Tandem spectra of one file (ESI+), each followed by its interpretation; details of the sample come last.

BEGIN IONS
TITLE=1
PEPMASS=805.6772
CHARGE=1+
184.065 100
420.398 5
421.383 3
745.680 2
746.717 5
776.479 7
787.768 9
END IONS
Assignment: Tentative composition C45H94N2O7P+. This scan alone may not settle the call. Retention 1359 s.

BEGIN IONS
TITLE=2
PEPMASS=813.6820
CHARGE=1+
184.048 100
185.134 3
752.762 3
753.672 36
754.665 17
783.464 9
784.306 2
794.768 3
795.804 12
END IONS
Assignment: Tentative composition C47H94N2O6P+. This scan alone may not settle the call. Retention 1363 s.

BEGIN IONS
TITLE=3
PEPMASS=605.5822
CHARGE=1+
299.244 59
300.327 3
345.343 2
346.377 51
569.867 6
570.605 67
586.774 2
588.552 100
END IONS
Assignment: Likely inorganic or metal-containing ion. This scan alone may not settle the call. Confidence 0.78. Retention 1364 s.

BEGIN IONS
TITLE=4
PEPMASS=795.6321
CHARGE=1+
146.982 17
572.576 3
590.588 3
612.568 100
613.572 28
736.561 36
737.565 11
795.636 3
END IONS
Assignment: Neutral losses: C3H9N to 736.561. C44H89N2NaO6P+; most likely C44H89N2O6P as [M+Na]+. No structure assigned. Class: Sphingolipids. Confidence 0.78. Retention 1365 s.

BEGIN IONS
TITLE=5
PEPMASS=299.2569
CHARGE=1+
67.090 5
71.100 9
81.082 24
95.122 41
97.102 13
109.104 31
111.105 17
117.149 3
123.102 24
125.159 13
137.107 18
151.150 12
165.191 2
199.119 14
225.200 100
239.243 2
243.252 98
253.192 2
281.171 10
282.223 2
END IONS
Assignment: Tentative composition C18H35O3+. This scan alone may not settle the call. Much of the strong signal is not assigned to this ion. Retention 1367 s.

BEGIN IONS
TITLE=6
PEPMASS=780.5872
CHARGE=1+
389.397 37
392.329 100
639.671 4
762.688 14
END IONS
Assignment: Tentative composition C45H83NO7P+. Retention 1369 s.

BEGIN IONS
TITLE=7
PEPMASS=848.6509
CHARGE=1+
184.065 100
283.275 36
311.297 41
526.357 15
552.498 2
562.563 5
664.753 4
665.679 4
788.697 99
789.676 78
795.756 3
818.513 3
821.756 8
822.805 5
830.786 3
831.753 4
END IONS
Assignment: Tentative composition C50H91NO7P+. This scan alone may not settle the call. Much of the strong signal is not assigned to this ion. Retention 1372 s.

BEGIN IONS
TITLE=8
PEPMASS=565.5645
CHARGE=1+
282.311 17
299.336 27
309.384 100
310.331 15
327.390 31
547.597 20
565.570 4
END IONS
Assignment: Composition C36H73N2O2+; not identified further. This scan alone may not settle the call. Much of the strong signal is not assigned to this ion. Retention 1373 s.

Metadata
Organism or sample type: Homo sapiens
Acquired on: LTQ Velos ETD
Method: LC-MS/MS lipidomics, positive mode
Material: blood plasma
Study: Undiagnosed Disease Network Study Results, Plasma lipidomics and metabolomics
